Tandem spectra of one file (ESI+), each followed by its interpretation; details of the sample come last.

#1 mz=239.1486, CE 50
89.0602 / 100 [C4H9O2+], 131.1178 / 51, 88.0763 / 32
Interpretation: Tentatively pentaethylene glycol, OCCOCCOCCOCCOCCO (C10H22O6, [M+H]+). (p = 0.61). Observed at 11.3 min.
Candidates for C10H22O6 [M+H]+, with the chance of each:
- pentaethylene glycol, OCCOCCOCCOCCOCCO 0.61
- something else 0.39

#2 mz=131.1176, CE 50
131.1179 / 100 [C6H15N2O+ precursor], 88.0758 / 16 [C4H10NO+ loss of C2H5N], 84.0809 / 8 [C5H10N+ loss of CH5NO]
Interpretation: Likely formula C6H14N2O ([M+H]+, ion C6H15N2O+). A better scan would help confirm this. (p = 0.75). Observed at 11.3 min.
Candidates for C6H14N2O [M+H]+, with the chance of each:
- 1-Piperazineethanol, OCCN1CCNCC1 0.12
- something else 0.88

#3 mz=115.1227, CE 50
72.0807 / 100 [C4H10N+ loss of C2H5N], 55.0541 / 25 [C4H7+ loss of C2H8N2], 70.0650 / 18 [C4H8N+ loss of C2H7N], 44.0493 / 7 [C2H6N+ loss of C4H9N], 115.1229 / 6 [C6H15N2+ precursor]
Interpretation: Likely formula C6H14N2 ([M+H]+, ion C6H15N2+). (p = 0.74). Observed at 11.3 min.
Candidates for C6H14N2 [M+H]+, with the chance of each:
- 2,4,5-trimethylimidazolidine, CC1NC(C)C(C)N1 0.05
- 2-methyl-1,3-diazepane, CC1NCCCCN1 0.04
- N'-ethenylbutane-1,4-diamine, C=CNCCCCN 0.04
- 2-(aziridin-1-yl)-2-methylpropan-1-amine, CC(C)(CN)N1CC1 0.03
- something else 0.84

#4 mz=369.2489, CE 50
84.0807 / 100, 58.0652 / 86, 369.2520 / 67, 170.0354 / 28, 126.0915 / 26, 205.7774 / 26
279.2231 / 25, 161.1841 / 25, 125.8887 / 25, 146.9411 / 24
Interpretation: Candidate ion formulas, none certain: C18H33N4O4+, score 0.44. Low-mass fragments fit 126.0915 C7H12NO+, 84.0807 C5H10N+, 58.0652 C3H8N+. Possible markers: 84.0807 (lysine or pipecolate immonium). Observed at 11.3 min.

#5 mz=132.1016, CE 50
86.0963 / 100 [C5H12N+ loss of CH2O2], 44.0494 / 13 [C2H6N+ loss of C4H8O2], 69.0699 / 9 [C5H9+ loss of CH5NO2]
Interpretation: [M+H]+ of C6H13NO2; probably Leucine, CC(C)CC(N)C(=O)O or a near isomer. (p = 0.82). Observed at 11.4 min.
Candidates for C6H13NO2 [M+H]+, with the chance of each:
- Leucine, CC(C)CC(N)C(=O)O 0.82
- something else 0.18

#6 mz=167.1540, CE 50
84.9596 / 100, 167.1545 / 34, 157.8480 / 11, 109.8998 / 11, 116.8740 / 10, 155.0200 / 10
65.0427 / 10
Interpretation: Likely inorganic or metal-containing ion. A better scan would help confirm this. (p = 0.78) The spectrum may be mixed. Observed at 11.3 min.

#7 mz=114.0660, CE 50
44.0494 / 100 [C2H6N+ loss of C2H2N2O], 114.0660 / 92 [C4H8N3O+ precursor], 72.0808 / 11, 86.0712 / 9 [C3H8N3+ loss of CO], 68.0496 / 5
Interpretation: Likely Creatinine, CN1CC(=O)NC1=N (C4H7N3O, [M+H]+). Likely class: Carboxylic acids and derivatives. (p = 0.86). Observed at 11.3 min.
Candidates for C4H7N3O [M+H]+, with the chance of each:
- Creatinine, CN1CC(=O)NC1=N 0.86
- something else 0.14

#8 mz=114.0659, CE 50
114.0661 / 100 [C4H8N3O+ precursor], 44.0494 / 95 [C2H6N+ loss of C2H2N2O], 86.0712 / 12 [C3H8N3+ loss of CO], 72.0809 / 12, 86.0602 / 7
Interpretation: Likely Creatinine, CN1CC(=O)NC1=N (C4H7N3O, [M+H]+). Likely class: Carboxylic acids and derivatives. (p = 0.87). Observed at 11.4 min.
Candidates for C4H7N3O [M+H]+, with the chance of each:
- Creatinine, CN1CC(=O)NC1=N 0.87
- something else 0.13

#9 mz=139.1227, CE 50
139.1228 / 100 [C8H15N2+ precursor], 92.1100 / 26, 111.0915 / 12 [C6H11N2+ loss of C2H4], 98.0964 / 11 [C6H12N+ loss of C2H3N], 97.0763 / 9 [C5H9N2+ loss of C3H6]
Interpretation: Ion formula C8H15N2+; adduct and structure open. (p = 0.99). Observed at 11.3 min.

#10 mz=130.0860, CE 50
57.0698 / 100 [C4H9+ loss of C2H3NO2], 84.0806 / 80 [C5H10N+ loss of CH2O2], 74.0962 / 59 [C4H12N+ loss of C2O2], 84.0444 / 30 [C4H6NO+ loss of C2H6O], 130.0863 / 27 [C6H12NO2+ precursor], 41.0385 / 14 [C3H5+ loss of C3H7NO2]
81.0580 / 11, 113.1022 / 10
Interpretation: Likely formula C6H11NO2 ([M+H]+, ion C6H12NO2+). (p = 0.90) The spectrum may be mixed. Observed at 11.4 min.
Candidates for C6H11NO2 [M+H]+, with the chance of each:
- Pipecolic acid, O=C(O)C1CCCCN1 0.36
- N-(2-methylpropyl)-2-oxoacetamide, CC(C)CNC(=O)C=O 0.04
- something else 0.60

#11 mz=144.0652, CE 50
144.0656 / 100 [C6H10NO3+ precursor], 72.0810 / 79 [C4H10N+ loss of C2O3], 98.0603 / 44 [C5H8NO+ loss of CH2O2], 83.0136 / 26 [C4H3O2+ loss of C2H7NO]
Interpretation: Likely formula C6H9NO3 ([M+H]+, ion C6H10NO3+). Likely class: Carboxylic acids and derivatives. (p = 0.83) The spectrum may be mixed. Observed at 11.4 min.
Candidates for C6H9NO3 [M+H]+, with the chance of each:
- Trimethadione, CN1C(=O)OC(C)(C)C1=O 0.38
- something else 0.62

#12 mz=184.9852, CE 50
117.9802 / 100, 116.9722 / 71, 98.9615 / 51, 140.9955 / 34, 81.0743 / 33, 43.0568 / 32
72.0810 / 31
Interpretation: Likely inorganic or metal-containing ion. (p = 0.80). Observed at 11.3 min.

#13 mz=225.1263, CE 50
58.0652 / 100 [C3H8N+], 168.0690 / 39 [C5H14NO3S+ loss of C3H7N], 225.1262 / 32 [C8H21N2O3S+ precursor], 53.0792 / 26, 95.0112 / 26
Interpretation: Best ion formula, uncertain: C8H21N2O3S+. (p = 0.52). Observed at 11.4 min.

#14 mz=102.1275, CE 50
102.1276 / 100 [C6H16N+ precursor], 74.0965 / 12 [C4H12N+ loss of C2H4], 46.0652 / 6 [C2H8N+ loss of C4H8], 71.0844 / 5
Interpretation: Likely formula C6H15N ([M+H]+, ion C6H16N+). Likely class: Organonitrogen compounds. (p = 0.83). Observed at 11.3 min.
Candidates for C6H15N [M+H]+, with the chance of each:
- Triethylamine, CCN(CC)CC 0.41
- N-Methylpentylamine, CCCCCNC 0.08
- hexylamine, CCCCCCN 0.03
- something else 0.48

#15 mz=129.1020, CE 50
129.1023 / 100 [C6H13N2O+ precursor], 112.0998 / 65, 95.0249 / 23, 101.1078 / 19 [C5H13N2+ loss of CO], 42.9841 / 18, 106.9580 / 18
Interpretation: Likely formula C6H12N2O ([M+H]+, ion C6H13N2O+). (p = 0.74). Observed at 11.4 min.
Candidates, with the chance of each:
- 4-hydroxy-1,5-dimethyl-2,3-dihydropyrazine, CC1=CN(C)CCN1O as [M+H]+ 0.05
- N-(3,4,5,6-tetrahydro-2H-azepin-7-yl)hydroxylamine, ONC1=NCCCCC1 as [M+H]+ 0.05
- 1-hydroxy-1,2,5-trimethyl-4,5-dihydroimidazol-1-ium, CC1=NCC(C)[N+]1(C)O as [M]+ 0.04
- something else 0.86

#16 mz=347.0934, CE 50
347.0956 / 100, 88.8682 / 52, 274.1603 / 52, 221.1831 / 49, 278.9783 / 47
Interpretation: Ion formula C10H23N2O7S2+; adduct and structure open. A better scan would help confirm this. Some main peaks are unassigned, so the spectrum may be mixed. Observed at 11.4 min.

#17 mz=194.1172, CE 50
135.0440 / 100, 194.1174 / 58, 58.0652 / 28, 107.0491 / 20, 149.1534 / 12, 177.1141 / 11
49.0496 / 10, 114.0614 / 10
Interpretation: Precursor loses C3H9N to 135.0440. Low-mass fragments fit 107.0491 C7H7O+, 58.0652 C3H8N+. Observed at 11.4 min.

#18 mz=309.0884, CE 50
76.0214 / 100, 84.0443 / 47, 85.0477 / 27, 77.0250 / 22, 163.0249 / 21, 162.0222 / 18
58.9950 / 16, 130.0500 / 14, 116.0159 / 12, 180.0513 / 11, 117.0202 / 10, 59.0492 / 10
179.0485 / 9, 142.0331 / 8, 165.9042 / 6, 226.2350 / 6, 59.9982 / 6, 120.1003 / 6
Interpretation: Low-mass fragments fit 130.0500 C5H8NO3+, 84.0443 C4H6NO+, 59.0492 C3H7O+. Possible markers: 84.0443 (glutamate or glutamine fragment). The spectrum may be mixed. Observed at 11.4 min.

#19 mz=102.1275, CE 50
102.1276 / 100 [C6H16N+ precursor], 74.0965 / 17 [C4H12N+ loss of C2H4], 44.0494 / 6 [C2H6N+ loss of C4H10], 58.9888 / 6
Interpretation: Likely formula C6H15N ([M+H]+, ion C6H16N+). (p = 0.84). Observed at 11.4 min.
Candidates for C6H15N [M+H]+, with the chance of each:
- Triethylamine, CCN(CC)CC 0.48
- hexylamine, CCCCCCN 0.07
- something else 0.45

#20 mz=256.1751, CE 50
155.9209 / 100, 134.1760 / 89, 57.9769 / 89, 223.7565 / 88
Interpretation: Best ion formula, uncertain: C10H26NO6+. This ion alone may not settle the call. Some main peaks are unassigned, so the spectrum may be mixed. Observed at 11.4 min.

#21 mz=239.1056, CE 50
239.1055 / 100 [C8H19N2O4S+ precursor], 89.0601 / 58 [C4H9O2+], 131.1182 / 41 [C6H15N2O+], 70.0655 / 30 [C4H8N+], 79.9724 / 27 [C4S+•], 135.1453 / 24
Interpretation: Tentatively 4-(2-Hydroxyethyl)-1-piperazineethanesulfonic acid, O=S(=O)(O)CCN1CCN(CCO)CC1 or a related isomer (C8H18N2O4S, [M+H]+). (p = 0.53) The spectrum may be mixed. Observed at 11.3 min.
Candidates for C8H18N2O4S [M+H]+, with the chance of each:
- 4-(2-Hydroxyethyl)-1-piperazineethanesulfonic acid, O=S(=O)(O)CCN1CCN(CCO)CC1 0.49
- something else 0.51

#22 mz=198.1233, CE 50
95.0602 / 100 [C5H7N2+], 60.0807 / 28 [C3H10N+ protonated trimethylamine], 154.1337 / 18 [C8H16N3+ loss of CO2], 68.0494 / 10 [C4H6N+], 52.9387 / 6, 148.1775 / 5
Interpretation: Likely Hercynine, C[N+](C)(C)C(Cc1cnc[nH]1)C(=O)[O-] (C9H15N3O2, [M+H]+). (p = 0.71). Observed at 11.4 min.
Candidates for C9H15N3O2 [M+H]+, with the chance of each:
- Hercynine, C[N+](C)(C)C(Cc1cnc[nH]1)C(=O)[O-] 0.71
- something else 0.29

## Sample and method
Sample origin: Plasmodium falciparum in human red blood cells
Instrument: Thermo Orbitrap Exploris 240
This injection: treatment: vehicle (DMSO); material: red blood cells; time: 12 h; health: infected; strain: PfD7-GFP; chromatography: HILIC; Atlantis Premier BEH Z-HILIC (100 x 2.1mm, 1.7um)
Title: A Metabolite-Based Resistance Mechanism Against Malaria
